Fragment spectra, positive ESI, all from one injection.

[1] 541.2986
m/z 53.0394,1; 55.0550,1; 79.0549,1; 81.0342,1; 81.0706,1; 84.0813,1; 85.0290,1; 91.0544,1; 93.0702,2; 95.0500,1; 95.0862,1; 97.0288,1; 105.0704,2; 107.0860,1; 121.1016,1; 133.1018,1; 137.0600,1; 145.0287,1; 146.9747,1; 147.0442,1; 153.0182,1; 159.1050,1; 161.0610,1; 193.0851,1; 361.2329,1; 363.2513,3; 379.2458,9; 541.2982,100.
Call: Neutral losses: C6H10O5 to 379.2458. Low-mass fragments fit 137.0600 C8H9O2+, 121.1016 C9H13+, 107.0860 C8H11+, 105.0704 C8H9+, 97.0288 C5H5O2+, 93.0702 C7H9+, 91.0544 C7H7+, 84.0813 C5H10N+. No formula scored well. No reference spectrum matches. Energy setting: 27.5.

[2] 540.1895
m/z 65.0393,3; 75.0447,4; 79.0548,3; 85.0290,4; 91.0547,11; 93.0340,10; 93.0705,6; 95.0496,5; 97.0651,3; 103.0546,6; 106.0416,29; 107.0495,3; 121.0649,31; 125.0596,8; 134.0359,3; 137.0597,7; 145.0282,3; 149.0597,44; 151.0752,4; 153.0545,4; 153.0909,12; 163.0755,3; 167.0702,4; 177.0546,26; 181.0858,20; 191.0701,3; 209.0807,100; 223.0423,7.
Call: Low-mass fragments fit 125.0596 C7H9O2+, 121.0649 C8H9O+, 103.0546 C8H7+, 93.0340 C6H5O+, 91.0547 C7H7+. Ranked ion formulas (unconfirmed): C19H35NNaO15+ (score 0.19, explains 94%). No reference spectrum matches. Energy setting: 27.5.

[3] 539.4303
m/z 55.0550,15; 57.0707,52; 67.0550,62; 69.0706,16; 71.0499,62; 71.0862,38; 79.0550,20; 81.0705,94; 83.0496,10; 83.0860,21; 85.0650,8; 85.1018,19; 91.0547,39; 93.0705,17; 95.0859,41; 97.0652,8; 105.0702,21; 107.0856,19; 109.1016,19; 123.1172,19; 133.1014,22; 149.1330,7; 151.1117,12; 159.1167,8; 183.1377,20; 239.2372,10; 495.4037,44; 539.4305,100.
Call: Low-mass fragments fit 159.1167 C12H15+, 151.1117 C10H15O+, 149.1330 C11H17+, 133.1014 C10H13+, 123.1172 C9H15+, 109.1016 C8H13+, 107.0856 C8H11+, 105.0702 C8H9+, 97.0652 C6H9O+, 95.0859 C7H11+, 91.0547 C7H7+, 85.1018 C6H13+, 85.0650 C5H9O+, 83.0860 C6H11+, 83.0496 C5H7O+. Commonly read as 91.0547 (benzyl or tropylium), though other structures fit. No formula scored well. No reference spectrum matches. Energy setting: 27.5.

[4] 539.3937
m/z 55.0550,21 [C4H7+]; 57.0344,9 [C3H5O+]; 57.0706,41 [C4H9+]; 67.0549,42 [C5H7+]; 69.0706,21 [C5H9+]; 71.0862,35 [C5H11+]; 79.0549,31 [C6H7+]; 81.0704,58 [C6H9+]; 83.0861,30 [C6H11+]; 85.1018,14 [C6H13+]; 91.0549,13 [C7H7+]; 93.0703,47 [C7H9+]; 95.0499,13 [C6H7O+]; 95.0860,56 [C7H11+]; 105.0702,16 [C8H9+]; 107.0859,37 [C8H11+]; 109.1011,14 [C8H13+]; 119.0859,10 [C9H11+]; 121.1015,17 [C9H13+]; 135.1164,55 [C10H15+]; 145.1013,42 [C11H13+]; 163.1118,47 [C11H15O+]; 181.1227,16 [C11H17O2+]; 227.1275,100 [C12H19O4+]; 283.1540,49 [C15H23O5+]; 313.2733,88 [C19H37O3+]; 521.3843,59 [C31H53O6+ (H2O lost)]; 539.3864,35.
Call: Best ion formula, uncertain: C31H55O7+. Energy setting: 27.5.

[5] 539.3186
m/z 359.2554,3 [C21H36NaO3+ (C6H12O6 lost)]; 377.2654,5 [C21H38NaO4+ (C6H10O5 lost)]; 419.2776,1 [C23H40NaO5+ (C4H8O4 lost)]; 539.3188,100 [precursor].
Call: Likely formula C27H48O9 ([M+Na]+, ion C27H48NaO9+). Energy setting: 27.5.

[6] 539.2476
m/z 69.0342,2; 71.0498,4 [C4H7O+]; 85.0289,5 [C4H5O2+]; 91.0548,2; 94.0417,2; 103.0545,2; 105.0703,2; 107.0496,3; 122.0365,5; 131.0488,4 [C9H7O+]; 137.0596,100 [C8H9O2+]; 138.0629,3; 151.0754,7 [C9H11O2+]; 161.0598,3; 163.0751,6 [C10H11O2+]; 167.0705,7 [C9H11O3+]; 175.0748,5 [C11H11O2+]; 181.0861,6 [C10H13O3+]; 195.1010,2; 213.1122,6 [C11H17O4+].
Call: Best ion formula, uncertain: C27H39O11+. Energy setting: 27.5.

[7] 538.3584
m/z 55.0550,18 [C4H7+]; 67.0550,23 [C5H7+]; 69.0342,19 [C4H5O+]; 69.0707,69 [C5H9+]; 79.0548,23 [C6H7+]; 81.0705,100 [C6H9+]; 83.0860,19 [C6H11+]; 85.0290,24 [C4H5O2+]; 91.0546,34 [C7H7+]; 93.0704,75 [C7H9+]; 95.0496,20 [C6H7O+]; 95.0859,69 [C7H11+]; 105.0702,35 [C8H9+]; 107.0858,45 [C8H11+]; 109.1015,54 [C8H13+]; 119.0858,34 [C9H11+]; 121.1013,82 [C9H13+]; 123.1170,32 [C9H15+]; 133.1012,19 [C10H13+]; 135.1165,29 [C10H15+]; 137.0597,24 [C8H9O2+]; 139.1122,29 [C9H15O+]; 149.1327,19 [C11H17+]; 151.1116,16 [C10H15O+]; 153.0180,27 [C7H5O4+]; 153.1277,19 [C10H17O+]; 305.2474,49; 323.2582,64.
Call: Likely formula C26H48O10 ([M+NH4]+, ion C26H52NO10+). Energy setting: 27.5.

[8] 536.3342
m/z 60.0816,7 [C3H10N+]; 71.0737,3; 86.0969,33 [C5H12N+]; 98.9845,2; 104.1073,3; 124.9999,23 [C2H6O4P+]; 184.0732,100 [C5H15NO4P+]; 518.3235,4.
Call: Likely formula C26H50NO8P ([M+H]+, ion C26H51NO8P+). Likely class: Glycerophospholipids. Energy setting: 27.5.

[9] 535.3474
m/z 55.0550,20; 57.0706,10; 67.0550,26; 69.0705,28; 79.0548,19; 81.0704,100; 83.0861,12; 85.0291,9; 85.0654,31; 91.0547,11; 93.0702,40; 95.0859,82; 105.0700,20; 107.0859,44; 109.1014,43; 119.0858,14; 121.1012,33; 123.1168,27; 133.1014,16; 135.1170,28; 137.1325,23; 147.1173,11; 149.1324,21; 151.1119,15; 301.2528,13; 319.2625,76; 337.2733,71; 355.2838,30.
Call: Neutral losses: C6H12O6 to 355.2838. Ranked ion formulas (unconfirmed): C27H51O10+ (score 0.56, explains 72%). Top candidate: [M+H]+ of C27H50O10. Under C27H51O10+: fragment formulas: 355.2838 C21H39O4+, 337.2733 C21H37O3+, 151.1119 C10H15O+, 149.1324 C11H17+, 147.1173 C11H15+, 137.1325 C10H17+, 135.1170 C10H15+, 133.1014 C10H13+, 123.1168 C9H15+, 121.1012 C9H13+, 119.0858 C9H11+, 109.1014 C8H13+, 107.0859 C8H11+, 105.0700 C8H9+, 95.0859 C7H11+, 93.0702 C7H9+, 91.0547 C7H7+, 85.0654 C5H9O+, 85.0291 C4H5O2+, 83.0861 C6H11+, 81.0704 C6H9+, 79.0548 C6H7+, 69.0705 C5H9+, 67.0550 C5H7+, 57.0706 C4H9+, 55.0550 C4H7+. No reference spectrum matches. Energy setting: 27.5.

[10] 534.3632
m/z 55.0551,3; 57.0707,2; 67.0549,4; 69.0706,9 [C5H9+]; 79.0548,3; 81.0705,16 [C6H9+]; 83.0861,7 [C6H11+]; 93.0703,9 [C7H9+]; 95.0859,12 [C7H11+]; 99.0444,5 [C5H7O2+]; 105.0701,5 [C8H9+]; 107.0858,10 [C8H11+]; 109.0649,4; 109.1014,9 [C8H13+]; 119.0856,3; 121.1012,6 [C9H13+]; 123.0806,3; 123.1169,5 [C9H15+]; 127.0755,4 [C7H11O2+]; 133.1011,9 [C10H13+]; 135.1167,6 [C10H15+]; 147.1166,4 [C11H15+]; 149.1324,5 [C11H17+]; 151.1116,24 [C10H15O+]; 179.1064,4 [C11H15O2+]; 207.1377,4 [C13H19O2+]; 319.2627,12; 337.2732,100 [C21H37O3+ (C6H15NO6 lost)].
Call: Likely formula C27H48O9 ([M+NH4]+, ion C27H52NO9+). Energy setting: 27.5.

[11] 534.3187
m/z 60.0816,7 [C3H10N+]; 71.0736,3; 86.0970,31 [C5H12N+]; 98.9845,3; 104.1073,4 [C5H14NO+]; 124.9999,22 [C2H6O4P+]; 184.0732,100 [C5H15NO4P+]; 516.3087,4.
Call: Probably PC 18:2, C26H48NO8P, as [M+H]+. Energy setting: 27.5.

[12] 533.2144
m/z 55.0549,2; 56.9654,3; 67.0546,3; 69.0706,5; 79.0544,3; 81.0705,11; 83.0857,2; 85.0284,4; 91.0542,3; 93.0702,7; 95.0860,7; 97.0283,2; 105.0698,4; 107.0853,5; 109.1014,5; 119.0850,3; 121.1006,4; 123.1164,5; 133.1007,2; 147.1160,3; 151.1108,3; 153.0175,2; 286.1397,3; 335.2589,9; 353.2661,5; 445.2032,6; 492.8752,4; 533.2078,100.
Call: Low-mass fragments fit 133.1007 C10H13+, 123.1164 C9H15+, 119.0850 C9H11+, 109.1014 C8H13+, 107.0853 C8H11+, 105.0698 C8H9+, 97.0283 C5H5O2+, 95.0860 C7H11+, 93.0702 C7H9+, 91.0542 C7H7+, 85.0284 C4H5O2+, 83.0857 C6H11+, 79.0544 C6H7+, 67.0546 C5H7+. Commonly read as 91.0542 (benzyl or tropylium), though other structures fit. No formula scored well. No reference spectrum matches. Energy setting: 27.5.

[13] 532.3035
m/z 60.0816,5 [C3H10N+]; 71.0737,3; 86.0970,30 [C5H12N+]; 98.9846,3; 104.1074,4 [C5H14NO+]; 125.0000,19 [C2H6O4P+]; 184.0733,100 [C5H15NO4P+]; 532.3029,4 [precursor].
Call: Tentatively the lipid PC 18:3 (C26H46NO8P, [M+H]+). Energy setting: 27.5.

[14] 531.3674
m/z 55.0550,16 [C4H7+]; 67.0549,87 [C5H7+]; 69.0706,19 [C5H9+]; 71.0499,8 [C4H7O+]; 79.0548,51 [C6H7+]; 81.0704,71 [C6H9+]; 83.0861,8 [C6H11+]; 91.0547,56 [C7H7+]; 93.0703,51 [C7H9+]; 95.0495,14 [C6H7O+]; 95.0860,33 [C7H11+]; 105.0701,51 [C8H9+]; 107.0858,49 [C8H11+]; 109.1014,72 [C8H13+]; 119.0855,11 [C9H11+]; 121.1014,18 [C9H13+]; 123.1168,14 [C9H15+]; 131.0858,14 [C10H11+]; 133.1012,82 [C10H13+]; 135.1168,12 [C10H15+]; 145.1010,9 [C11H13+]; 149.1322,8 [C11H17+]; 151.1116,43 [C10H15O+]; 161.1324,8 [C12H17+]; 169.1224,11 [C10H17O2+]; 253.1432,100 [C14H21O4+]; 261.2211,27 [C18H29O+]; 513.3558,15 [C32H49O5+ (H2O lost)].
Call: Likely formula C32H50O6 ([M+H]+, ion C32H51O6+). Energy setting: 27.5.

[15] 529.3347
m/z 55.0550,1 [C4H7+]; 67.0550,1 [C5H7+]; 69.0343,1 [C4H5O+]; 69.0706,1 [C5H9+]; 81.0706,1 [C6H9+]; 85.0290,1 [C4H5O2+]; 95.0860,1 [C7H11+]; 97.0287,1 [C5H5O2+]; 105.0702,1 [C8H9+]; 107.0860,1 [C8H11+]; 109.1014,1 [C8H13+]; 129.1272,1 [C8H17O+]; 146.9749,1; 153.0185,1 [C7H5O4+]; 203.0526,10 [C6H12NaO6+]; 205.9874,1; 225.8866,1; 234.8993,1; 276.9090,2; 289.9188,1; 318.9206,1; 331.9298,1; 349.2705,4 [C20H38NaO3+ (C6H12O6 lost)]; 367.2819,1 [C20H40NaO4+ (C6H10O5 lost)]; 409.2788,1 [C20H41O8+ (C6H9NaO lost)]; 463.8795,1; 499.3235,1 [C25H48NaO8+ (CH2O lost)]; 529.3349,100 [precursor].
Call: Best ion formula, uncertain: C26H50NaO9+. Energy setting: 27.5.

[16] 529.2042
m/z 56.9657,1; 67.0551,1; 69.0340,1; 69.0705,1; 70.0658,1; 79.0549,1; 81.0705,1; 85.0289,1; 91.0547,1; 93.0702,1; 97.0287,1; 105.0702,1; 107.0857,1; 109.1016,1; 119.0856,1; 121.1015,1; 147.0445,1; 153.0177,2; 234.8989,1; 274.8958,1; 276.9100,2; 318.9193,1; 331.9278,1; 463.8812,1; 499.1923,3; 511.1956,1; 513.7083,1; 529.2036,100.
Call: Low-mass fragments fit 121.1015 C9H13+, 119.0856 C9H11+, 109.1016 C8H13+, 107.0857 C8H11+, 105.0702 C8H9+, 97.0287 C5H5O2+, 93.0702 C7H9+, 91.0547 C7H7+, 85.0289 C4H5O2+, 69.0340 C4H5O+. Commonly read as 91.0547 (benzyl or tropylium), though other structures fit. No formula scored well. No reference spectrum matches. Energy setting: 27.5.

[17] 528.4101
m/z 55.0551,5 [C4H7+]; 57.0707,28 [C4H9+]; 67.0549,6 [C5H7+]; 69.0706,4 [C5H9+]; 71.0862,29 [C5H11+]; 73.0655,9 [C4H9O+]; 79.0550,5 [C6H7+]; 81.0704,6 [C6H9+]; 83.0861,6 [C6H11+]; 85.1017,30 [C6H13+]; 87.0446,5 [C4H7O2+]; 89.0602,100 [C4H9O2+]; 91.0547,5 [C7H7+]; 93.0704,5 [C7H9+]; 99.1173,3; 105.0702,4; 107.0705,7 [C4H11O3+]; 117.0913,6 [C6H13O2+]; 130.0861,3; 133.0859,52 [C6H13O3+]; 141.1635,5 [C10H21+]; 177.1121,18 [C8H17O4+]; 185.1898,7 [C12H25O+]; 229.2163,10 [C14H29O2+]; 273.2420,6 [C16H33O3+]; 283.1745,3; 371.2266,5 [C16H35O9+ (C10H23N lost)]; 511.3830,10 [C26H55O9+ (NH3 lost)].
Call: Tentatively CCCCCCCCCCOCCOCCOCCOCCOCCOCCOCCOCCO or a related isomer (C26H54O9, [M+NH4]+). Likely class: Organooxygen compounds. Energy setting: 27.5.
Structure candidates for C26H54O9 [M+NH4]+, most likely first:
  CCCCCCCCCCOCCOCCOCCOCCOCCOCCOCCOCCO, p=70%
  none of these, p=30%

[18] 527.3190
m/z 85.0290,1 [C4H5O2+]; 203.0525,5 [C6H12NaO6+]; 272.1455,1; 347.2553,10 [C20H36NaO3+ (C6H12O6 lost)]; 365.2663,1 [C20H38NaO4+ (C6H10O5 lost)]; 405.1350,1; 497.3083,1 [C25H46NaO8+ (CH2O lost)]; 527.3187,100 [precursor].
Call: Likely formula C26H48O9 ([M+Na]+, ion C26H48NaO9+). Energy setting: 27.5.

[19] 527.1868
m/z 81.0341,23 [C5H5O+]; 109.0288,45 [C6H5O2+]; 127.0390,33 [C6H7O3+]; 175.0864,22 [C10H11N2O+]; 176.0704,21 [C10H10NO2+]; 203.0815,47 [C11H11N2O2+]; 217.0971,38 [C12H13N2O2+]; 227.0809,21 [C13H11N2O2+]; 241.0971,23 [C14H13N2O2+]; 245.0919,92 [C13H13N2O3+]; 259.1078,24 [C14H15N2O3+]; 263.1026,23 [C13H15N2O4+]; 273.0871,25 [C14H13N2O4+]; 287.1021,52 [C15H15N2O4+]; 305.1128,50 [C15H17N2O5+]; 315.0972,28 [C16H15N2O5+]; 333.1076,24 [C16H17N2O6+ (C7H14O6 lost)]; 347.1236,41 [C17H19N2O6+ (C6H12O6 lost)]; 365.1342,47 [C17H21N2O7+ (C6H10O5 lost)]; 407.1451,39 [C19H23N2O8+ (C4H8O4 lost)]; 431.1452,29 [C21H23N2O8+ (C2H8O4 lost)]; 449.1546,28 [C21H25N2O9+ (C2H6O3 lost)]; 459.1402,46 [C22H23N2O9+ (CH8O3 lost)]; 467.1646,22 [C21H27N2O10+ (C2H4O2 lost)]; 473.1555,22 [C23H25N2O9+ (3 H2O lost)]; 477.1489,25 [C22H25N2O10+ (CH6O2 lost)]; 491.1656,72 [C23H27N2O10+ (2 H2O lost)]; 509.1756,100 [C23H29N2O11+ (H2O lost)].
Call: Best ion formula, uncertain: C23H31N2O12+. Energy setting: 27.5.
